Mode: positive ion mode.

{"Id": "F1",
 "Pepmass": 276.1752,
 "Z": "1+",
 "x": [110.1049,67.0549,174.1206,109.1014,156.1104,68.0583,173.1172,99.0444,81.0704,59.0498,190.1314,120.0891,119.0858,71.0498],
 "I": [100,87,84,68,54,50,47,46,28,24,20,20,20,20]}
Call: Best ion formula, uncertain: C20H22N+. This spectrum alone may not be enough to confirm it. Much of the strong signal is not assigned to this ion. RT 185 s.

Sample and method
Source given for the study: chemicals
Mass spectrometer: Q Exactive Plus
Study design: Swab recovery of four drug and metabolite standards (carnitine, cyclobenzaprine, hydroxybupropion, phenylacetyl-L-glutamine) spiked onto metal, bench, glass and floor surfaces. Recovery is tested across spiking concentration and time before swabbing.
Material: carnitine
Dose: 100 uM
Time: 10080 min
Setting: Glass surface
Project: Swabbing Project Massive Documents data
Repository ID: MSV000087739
